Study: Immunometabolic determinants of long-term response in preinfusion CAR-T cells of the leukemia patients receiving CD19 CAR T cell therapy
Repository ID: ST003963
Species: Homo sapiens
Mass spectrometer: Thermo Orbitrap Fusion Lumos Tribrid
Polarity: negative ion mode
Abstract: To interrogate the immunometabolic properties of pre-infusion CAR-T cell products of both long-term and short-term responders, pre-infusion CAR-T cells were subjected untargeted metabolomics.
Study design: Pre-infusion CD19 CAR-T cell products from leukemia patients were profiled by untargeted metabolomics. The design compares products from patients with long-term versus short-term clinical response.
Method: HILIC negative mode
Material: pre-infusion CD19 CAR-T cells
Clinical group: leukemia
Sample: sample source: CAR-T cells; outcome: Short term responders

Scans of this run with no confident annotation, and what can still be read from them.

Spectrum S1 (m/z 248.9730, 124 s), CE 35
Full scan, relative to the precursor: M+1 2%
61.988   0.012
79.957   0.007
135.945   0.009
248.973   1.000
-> Likely inorganic or metal-containing ion. A better scan would help confirm this.

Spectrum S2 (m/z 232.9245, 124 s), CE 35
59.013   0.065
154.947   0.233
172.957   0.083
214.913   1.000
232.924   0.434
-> Likely inorganic or metal-containing ion.

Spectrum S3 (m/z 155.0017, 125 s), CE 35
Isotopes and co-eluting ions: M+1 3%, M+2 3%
59.014   1.000 [C2H3O2- (CH4O3S lost)]
-> Ion formula probably C3H7O5S-. The call may need more than this one scan.
Candidates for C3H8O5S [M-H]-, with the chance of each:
LLQ, O=S(=O)(O)CC(O)CO, p=0.45
2,2-dihydroxypropane-1-sulfonic acid, CC(O)(O)CS(=O)(=O)O, p=0.03
other, p=0.52

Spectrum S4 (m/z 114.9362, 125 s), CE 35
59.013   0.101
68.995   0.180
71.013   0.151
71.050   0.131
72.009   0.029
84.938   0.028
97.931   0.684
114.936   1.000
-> No formula scored well. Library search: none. The spectrum may be mixed.

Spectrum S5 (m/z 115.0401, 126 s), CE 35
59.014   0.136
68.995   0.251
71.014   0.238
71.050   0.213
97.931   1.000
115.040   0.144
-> The ion is C5H7O3-. The spectrum may be mixed.

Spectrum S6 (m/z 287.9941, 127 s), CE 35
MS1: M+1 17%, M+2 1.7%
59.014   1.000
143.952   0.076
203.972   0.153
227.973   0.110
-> Mass differences fit C2H4O2 to 227.973. Small ions: 59.014 C2H3O2-. Ranked ion formulas (unconfirmed): C8H8N3O5P2- 0.12. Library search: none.

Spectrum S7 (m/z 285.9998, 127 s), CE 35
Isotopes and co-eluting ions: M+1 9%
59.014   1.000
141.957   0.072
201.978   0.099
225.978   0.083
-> Small ions: 59.014 C2H3O2-. Ranked ion formulas (unconfirmed): C6H10ClN3O6P- 0.09. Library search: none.

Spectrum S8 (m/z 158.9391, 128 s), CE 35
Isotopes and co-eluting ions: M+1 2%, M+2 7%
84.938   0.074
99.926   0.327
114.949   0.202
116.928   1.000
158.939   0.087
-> Likely inorganic or metal-containing ion.

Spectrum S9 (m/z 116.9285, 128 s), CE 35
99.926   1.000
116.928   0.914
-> Likely inorganic or metal-containing ion. A better scan would help confirm this.

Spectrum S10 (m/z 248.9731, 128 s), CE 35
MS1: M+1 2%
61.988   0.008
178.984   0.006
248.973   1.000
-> Likely inorganic or metal-containing ion. A better scan would help confirm this.

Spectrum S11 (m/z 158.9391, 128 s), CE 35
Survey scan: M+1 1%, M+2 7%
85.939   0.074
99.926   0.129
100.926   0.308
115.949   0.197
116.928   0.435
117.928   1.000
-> Likely inorganic or metal-containing ion.

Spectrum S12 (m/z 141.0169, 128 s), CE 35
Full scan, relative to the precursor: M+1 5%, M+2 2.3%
59.014   1.000 [C2H3O2- (C2H3NaO2 lost)]
-> Ion C4H6NaO4-, likely [M+Na-2H]- of C4H8O4; structure open. This ion alone may not settle the call.

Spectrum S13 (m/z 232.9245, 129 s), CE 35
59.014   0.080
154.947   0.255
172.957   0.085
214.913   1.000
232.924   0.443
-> Likely inorganic or metal-containing ion.

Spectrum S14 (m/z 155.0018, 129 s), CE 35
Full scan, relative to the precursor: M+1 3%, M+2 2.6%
59.014   1.000 [C2H3O2- (CH4O3S lost)]
-> Ion formula probably C3H7O5S-. The call may need more than this one scan.
Candidates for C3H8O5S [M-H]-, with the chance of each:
LLQ, O=S(=O)(O)CC(O)CO, p=0.45
2,2-dihydroxypropane-1-sulfonic acid, CC(O)(O)CS(=O)(=O)O, p=0.03
other, p=0.52

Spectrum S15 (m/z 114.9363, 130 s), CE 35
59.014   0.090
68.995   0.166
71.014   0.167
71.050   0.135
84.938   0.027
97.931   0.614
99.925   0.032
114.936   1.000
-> No formula scored well. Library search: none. The spectrum may be mixed.

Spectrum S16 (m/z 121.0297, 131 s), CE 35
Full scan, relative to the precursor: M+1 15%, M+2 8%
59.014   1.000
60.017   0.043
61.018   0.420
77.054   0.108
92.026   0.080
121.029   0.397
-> Ion C7H5O2-, likely [M-H]- of C7H6O2; structure open.
